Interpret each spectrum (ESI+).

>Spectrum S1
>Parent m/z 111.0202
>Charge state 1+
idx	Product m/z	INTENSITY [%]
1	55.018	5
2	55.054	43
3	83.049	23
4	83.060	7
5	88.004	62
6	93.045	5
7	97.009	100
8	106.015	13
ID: Unassigned. RT 279 s.

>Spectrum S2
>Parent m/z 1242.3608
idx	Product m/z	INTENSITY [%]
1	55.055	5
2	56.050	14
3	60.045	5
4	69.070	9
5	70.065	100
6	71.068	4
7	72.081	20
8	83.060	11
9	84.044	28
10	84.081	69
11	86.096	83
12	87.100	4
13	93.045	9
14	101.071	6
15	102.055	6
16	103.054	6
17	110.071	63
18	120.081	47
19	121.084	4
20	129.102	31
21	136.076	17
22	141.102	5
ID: Fragments with one fitting formula: 136.076 C8H10NO+, 129.102 C6H13N2O+, 120.081 C8H10N+, 110.071 C5H8N3+, 103.054 C8H7+, 102.055 C4H8NO2+, 101.071 C4H9N2O+, 93.045 C5H5N2+, 86.096 C5H12N+, 84.081 C5H10N+, 84.044 C4H6NO+, 83.060 C4H7N2+, 72.081 C4H10N+, 70.065 C4H8N+, 69.070 C5H9+, 60.045 C2H6NO+, 56.050 C3H6N+, 55.055 C4H7+. Commonly read as 136.076 (tyrosine immonium), 120.081 (phenylalanine immonium), 110.071 (histidine immonium), though other structures fit. RT 279 s.

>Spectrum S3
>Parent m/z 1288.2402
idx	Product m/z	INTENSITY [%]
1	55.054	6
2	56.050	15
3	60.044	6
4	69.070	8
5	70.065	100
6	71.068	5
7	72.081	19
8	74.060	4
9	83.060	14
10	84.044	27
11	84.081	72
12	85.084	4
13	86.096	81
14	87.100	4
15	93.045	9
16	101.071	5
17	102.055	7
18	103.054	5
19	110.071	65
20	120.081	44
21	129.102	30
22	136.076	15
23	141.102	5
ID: Fragments with one fitting formula: 141.102 C7H13N2O+, 136.076 C8H10NO+, 129.102 C6H13N2O+, 120.081 C8H10N+, 110.071 C5H8N3+, 103.054 C8H7+, 102.055 C4H8NO2+, 93.045 C5H5N2+, 86.096 C5H12N+, 84.081 C5H10N+, 84.044 C4H6NO+, 83.060 C4H7N2+, 72.081 C4H10N+, 70.065 C4H8N+, 69.070 C5H9+, 60.044 C2H6NO+, 56.050 C3H6N+, 55.054 C4H7+. Commonly read as 120.081 (phenylalanine immonium), 110.071 (histidine immonium), 86.096 (leucine or isoleucine immonium), though other structures fit. RT 279 s.

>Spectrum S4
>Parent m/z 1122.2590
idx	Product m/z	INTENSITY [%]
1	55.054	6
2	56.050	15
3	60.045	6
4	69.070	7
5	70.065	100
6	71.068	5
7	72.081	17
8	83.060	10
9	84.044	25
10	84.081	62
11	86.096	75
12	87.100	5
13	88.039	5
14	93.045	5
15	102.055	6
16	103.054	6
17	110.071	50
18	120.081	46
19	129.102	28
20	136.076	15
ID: Fragments with one fitting formula: 136.076 C8H10NO+, 129.102 C6H13N2O+, 120.081 C8H10N+, 110.071 C5H8N3+, 103.054 C8H7+, 102.055 C4H8NO2+, 93.045 C5H5N2+, 86.096 C5H12N+, 84.081 C5H10N+, 84.044 C4H6NO+, 83.060 C4H7N2+, 72.081 C4H10N+, 70.065 C4H8N+, 69.070 C5H9+, 60.045 C2H6NO+, 56.050 C3H6N+, 55.054 C4H7+. Commonly read as 120.081 (phenylalanine immonium), 110.071 (histidine immonium), 86.096 (leucine or isoleucine immonium), though other structures fit. RT 279 s.

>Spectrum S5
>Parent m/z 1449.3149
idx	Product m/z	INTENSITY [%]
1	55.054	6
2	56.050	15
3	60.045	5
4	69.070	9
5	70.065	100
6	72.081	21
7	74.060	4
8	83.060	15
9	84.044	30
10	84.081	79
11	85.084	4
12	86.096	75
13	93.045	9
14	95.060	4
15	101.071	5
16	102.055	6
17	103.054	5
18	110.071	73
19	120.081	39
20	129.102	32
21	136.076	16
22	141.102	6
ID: Fragments with one fitting formula: 141.102 C7H13N2O+, 136.076 C8H10NO+, 129.102 C6H13N2O+, 120.081 C8H10N+, 110.071 C5H8N3+, 103.054 C8H7+, 102.055 C4H8NO2+, 101.071 C4H9N2O+, 93.045 C5H5N2+, 86.096 C5H12N+, 84.081 C5H10N+, 84.044 C4H6NO+, 83.060 C4H7N2+, 72.081 C4H10N+, 70.065 C4H8N+, 69.070 C5H9+, 60.045 C2H6NO+, 56.050 C3H6N+, 55.054 C4H7+. Commonly read as 136.076 (tyrosine immonium), 120.081 (phenylalanine immonium), 110.071 (histidine immonium), though other structures fit. RT 280 s.

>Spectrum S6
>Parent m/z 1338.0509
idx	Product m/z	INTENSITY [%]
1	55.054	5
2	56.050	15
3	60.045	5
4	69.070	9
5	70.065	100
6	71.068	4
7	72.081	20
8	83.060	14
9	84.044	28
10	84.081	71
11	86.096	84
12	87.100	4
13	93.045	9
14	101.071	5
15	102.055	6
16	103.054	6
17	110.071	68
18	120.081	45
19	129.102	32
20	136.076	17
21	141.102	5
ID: Fragments with one fitting formula: 136.076 C8H10NO+, 129.102 C6H13N2O+, 120.081 C8H10N+, 110.071 C5H8N3+, 103.054 C8H7+, 102.055 C4H8NO2+, 93.045 C5H5N2+, 86.096 C5H12N+, 84.081 C5H10N+, 84.044 C4H6NO+, 83.060 C4H7N2+, 72.081 C4H10N+, 70.065 C4H8N+, 69.070 C5H9+, 60.045 C2H6NO+, 56.050 C3H6N+, 55.054 C4H7+. Commonly read as 136.076 (tyrosine immonium), 120.081 (phenylalanine immonium), 110.071 (histidine immonium), though other structures fit. RT 280 s.

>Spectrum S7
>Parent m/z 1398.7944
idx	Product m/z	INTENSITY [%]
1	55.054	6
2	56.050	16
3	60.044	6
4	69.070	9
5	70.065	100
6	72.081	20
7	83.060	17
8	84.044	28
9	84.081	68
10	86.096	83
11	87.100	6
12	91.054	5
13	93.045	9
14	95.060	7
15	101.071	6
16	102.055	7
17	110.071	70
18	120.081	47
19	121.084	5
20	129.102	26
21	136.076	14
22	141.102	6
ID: Fragments with one fitting formula: 141.102 C7H13N2O+, 136.076 C8H10NO+, 129.102 C6H13N2O+, 120.081 C8H10N+, 110.071 C5H8N3+, 102.055 C4H8NO2+, 101.071 C4H9N2O+, 95.060 C5H7N2+, 93.045 C5H5N2+, 91.054 C7H7+, 86.096 C5H12N+, 84.081 C5H10N+, 84.044 C4H6NO+, 83.060 C4H7N2+, 72.081 C4H10N+, 70.065 C4H8N+, 69.070 C5H9+, 60.044 C2H6NO+, 56.050 C3H6N+, 55.054 C4H7+. Commonly read as 120.081 (phenylalanine immonium), 110.071 (histidine immonium), 86.096 (leucine or isoleucine immonium), though other structures fit. RT 280 s.

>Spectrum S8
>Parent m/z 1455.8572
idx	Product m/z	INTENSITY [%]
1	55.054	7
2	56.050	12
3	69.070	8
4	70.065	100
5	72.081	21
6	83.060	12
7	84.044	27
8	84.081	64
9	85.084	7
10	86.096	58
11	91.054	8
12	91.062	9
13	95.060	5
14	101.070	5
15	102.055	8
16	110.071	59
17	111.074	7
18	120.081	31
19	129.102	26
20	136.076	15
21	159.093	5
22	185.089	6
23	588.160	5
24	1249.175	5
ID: Fragments with one fitting formula: 136.076 C8H10NO+, 129.102 C6H13N2O+, 120.081 C8H10N+, 110.071 C5H8N3+, 102.055 C4H8NO2+, 101.070 C4H9N2O+, 91.054 C7H7+, 86.096 C5H12N+, 84.081 C5H10N+, 84.044 C4H6NO+, 83.060 C4H7N2+, 72.081 C4H10N+, 70.065 C4H8N+, 69.070 C5H9+, 56.050 C3H6N+, 55.054 C4H7+. Commonly read as 136.076 (tyrosine immonium), 120.081 (phenylalanine immonium), 110.071 (histidine immonium), though other structures fit. RT 280 s.

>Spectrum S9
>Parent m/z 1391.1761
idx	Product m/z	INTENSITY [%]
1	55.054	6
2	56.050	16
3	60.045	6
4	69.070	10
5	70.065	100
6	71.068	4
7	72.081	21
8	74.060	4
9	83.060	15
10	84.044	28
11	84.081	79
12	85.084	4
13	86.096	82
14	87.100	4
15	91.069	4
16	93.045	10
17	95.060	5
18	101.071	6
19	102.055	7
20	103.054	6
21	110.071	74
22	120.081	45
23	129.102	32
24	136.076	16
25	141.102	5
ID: Fragments with one fitting formula: 141.102 C7H13N2O+, 136.076 C8H10NO+, 129.102 C6H13N2O+, 120.081 C8H10N+, 110.071 C5H8N3+, 103.054 C8H7+, 102.055 C4H8NO2+, 101.071 C4H9N2O+, 93.045 C5H5N2+, 86.096 C5H12N+, 84.081 C5H10N+, 84.044 C4H6NO+, 83.060 C4H7N2+, 72.081 C4H10N+, 70.065 C4H8N+, 69.070 C5H9+, 60.045 C2H6NO+, 56.050 C3H6N+, 55.054 C4H7+. Commonly read as 136.076 (tyrosine immonium), 120.081 (phenylalanine immonium), 110.071 (histidine immonium), though other structures fit. RT 280 s.

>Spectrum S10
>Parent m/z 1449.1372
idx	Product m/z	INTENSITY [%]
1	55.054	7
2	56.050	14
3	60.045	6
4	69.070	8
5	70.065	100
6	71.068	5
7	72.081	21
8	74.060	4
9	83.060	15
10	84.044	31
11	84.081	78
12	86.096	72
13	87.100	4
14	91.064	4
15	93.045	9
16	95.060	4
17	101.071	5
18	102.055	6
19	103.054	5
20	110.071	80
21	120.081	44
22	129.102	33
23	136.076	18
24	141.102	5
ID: Fragments with one fitting formula: 141.102 C7H13N2O+, 136.076 C8H10NO+, 129.102 C6H13N2O+, 120.081 C8H10N+, 110.071 C5H8N3+, 102.055 C4H8NO2+, 101.071 C4H9N2O+, 93.045 C5H5N2+, 86.096 C5H12N+, 84.081 C5H10N+, 84.044 C4H6NO+, 83.060 C4H7N2+, 72.081 C4H10N+, 70.065 C4H8N+, 69.070 C5H9+, 60.045 C2H6NO+, 56.050 C3H6N+, 55.054 C4H7+. Commonly read as 136.076 (tyrosine immonium), 120.081 (phenylalanine immonium), 110.071 (histidine immonium), though other structures fit. RT 280 s.

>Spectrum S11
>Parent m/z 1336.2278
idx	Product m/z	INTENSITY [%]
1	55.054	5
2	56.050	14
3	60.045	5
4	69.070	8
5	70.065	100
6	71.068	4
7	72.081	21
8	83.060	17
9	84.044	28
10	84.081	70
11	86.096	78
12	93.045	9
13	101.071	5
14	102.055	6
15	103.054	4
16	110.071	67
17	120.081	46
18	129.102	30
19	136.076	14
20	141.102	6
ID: Fragments with one fitting formula: 141.102 C7H13N2O+, 136.076 C8H10NO+, 129.102 C6H13N2O+, 120.081 C8H10N+, 110.071 C5H8N3+, 102.055 C4H8NO2+, 93.045 C5H5N2+, 86.096 C5H12N+, 84.081 C5H10N+, 84.044 C4H6NO+, 83.060 C4H7N2+, 72.081 C4H10N+, 70.065 C4H8N+, 69.070 C5H9+, 56.050 C3H6N+, 55.054 C4H7+. Commonly read as 120.081 (phenylalanine immonium), 110.071 (histidine immonium), 86.096 (leucine or isoleucine immonium), though other structures fit. RT 281 s.

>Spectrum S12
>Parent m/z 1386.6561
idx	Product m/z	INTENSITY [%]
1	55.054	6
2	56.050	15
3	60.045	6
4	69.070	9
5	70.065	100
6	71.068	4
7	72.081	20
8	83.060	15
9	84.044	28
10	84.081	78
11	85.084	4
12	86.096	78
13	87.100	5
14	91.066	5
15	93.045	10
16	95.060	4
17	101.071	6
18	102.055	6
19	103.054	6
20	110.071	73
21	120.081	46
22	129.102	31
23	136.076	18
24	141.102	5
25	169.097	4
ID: Fragments with one fitting formula: 141.102 C7H13N2O+, 136.076 C8H10NO+, 129.102 C6H13N2O+, 120.081 C8H10N+, 110.071 C5H8N3+, 103.054 C8H7+, 102.055 C4H8NO2+, 101.071 C4H9N2O+, 93.045 C5H5N2+, 86.096 C5H12N+, 84.081 C5H10N+, 84.044 C4H6NO+, 83.060 C4H7N2+, 72.081 C4H10N+, 70.065 C4H8N+, 69.070 C5H9+, 60.045 C2H6NO+, 56.050 C3H6N+, 55.054 C4H7+. Commonly read as 136.076 (tyrosine immonium), 120.081 (phenylalanine immonium), 110.071 (histidine immonium), though other structures fit. RT 281 s.

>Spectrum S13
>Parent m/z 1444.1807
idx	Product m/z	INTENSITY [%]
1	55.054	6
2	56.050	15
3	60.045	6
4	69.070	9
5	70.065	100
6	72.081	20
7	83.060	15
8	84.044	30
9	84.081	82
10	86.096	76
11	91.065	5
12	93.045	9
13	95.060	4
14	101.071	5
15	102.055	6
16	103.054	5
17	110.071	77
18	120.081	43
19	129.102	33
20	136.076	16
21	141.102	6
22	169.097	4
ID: Fragments with one fitting formula: 141.102 C7H13N2O+, 136.076 C8H10NO+, 129.102 C6H13N2O+, 120.081 C8H10N+, 110.071 C5H8N3+, 103.054 C8H7+, 102.055 C4H8NO2+, 101.071 C4H9N2O+, 93.045 C5H5N2+, 86.096 C5H12N+, 84.081 C5H10N+, 84.044 C4H6NO+, 83.060 C4H7N2+, 72.081 C4H10N+, 70.065 C4H8N+, 69.070 C5H9+, 60.045 C2H6NO+, 56.050 C3H6N+, 55.054 C4H7+. Commonly read as 136.076 (tyrosine immonium), 120.081 (phenylalanine immonium), 110.071 (histidine immonium), though other structures fit. RT 281 s.

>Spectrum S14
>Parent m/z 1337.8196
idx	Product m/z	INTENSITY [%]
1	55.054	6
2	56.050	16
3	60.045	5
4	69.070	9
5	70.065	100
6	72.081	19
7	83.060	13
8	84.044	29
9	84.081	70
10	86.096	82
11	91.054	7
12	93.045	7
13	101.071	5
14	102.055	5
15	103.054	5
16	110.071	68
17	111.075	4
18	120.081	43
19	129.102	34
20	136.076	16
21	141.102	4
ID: Fragments with one fitting formula: 136.076 C8H10NO+, 129.102 C6H13N2O+, 120.081 C8H10N+, 110.071 C5H8N3+, 93.045 C5H5N2+, 91.054 C7H7+, 86.096 C5H12N+, 84.081 C5H10N+, 84.044 C4H6NO+, 83.060 C4H7N2+, 72.081 C4H10N+, 70.065 C4H8N+, 69.070 C5H9+, 60.045 C2H6NO+, 56.050 C3H6N+, 55.054 C4H7+. Commonly read as 136.076 (tyrosine immonium), 120.081 (phenylalanine immonium), 110.071 (histidine immonium), though other structures fit. RT 281 s.

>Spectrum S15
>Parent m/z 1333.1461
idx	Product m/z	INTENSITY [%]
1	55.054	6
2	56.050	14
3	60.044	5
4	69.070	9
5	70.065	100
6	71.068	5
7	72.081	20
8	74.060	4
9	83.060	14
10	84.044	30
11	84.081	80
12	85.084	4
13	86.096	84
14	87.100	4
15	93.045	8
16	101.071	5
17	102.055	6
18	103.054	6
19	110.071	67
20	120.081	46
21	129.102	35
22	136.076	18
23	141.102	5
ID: Fragments with one fitting formula: 141.102 C7H13N2O+, 136.076 C8H10NO+, 129.102 C6H13N2O+, 120.081 C8H10N+, 110.071 C5H8N3+, 103.054 C8H7+, 102.055 C4H8NO2+, 93.045 C5H5N2+, 86.096 C5H12N+, 84.081 C5H10N+, 84.044 C4H6NO+, 83.060 C4H7N2+, 72.081 C4H10N+, 70.065 C4H8N+, 69.070 C5H9+, 60.044 C2H6NO+, 56.050 C3H6N+, 55.054 C4H7+. Commonly read as 136.076 (tyrosine immonium), 120.081 (phenylalanine immonium), 110.071 (histidine immonium), though other structures fit. RT 281 s.

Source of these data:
Organism: Mus musculus
Instrument: Q Exactive
Study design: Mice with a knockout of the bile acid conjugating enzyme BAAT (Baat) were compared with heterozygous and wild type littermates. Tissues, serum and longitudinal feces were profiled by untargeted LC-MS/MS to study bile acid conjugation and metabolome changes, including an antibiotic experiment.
Extract: 70% methanol
Material: blood serum
Dataset: BAAT knockout mouse metabolome
MassIVE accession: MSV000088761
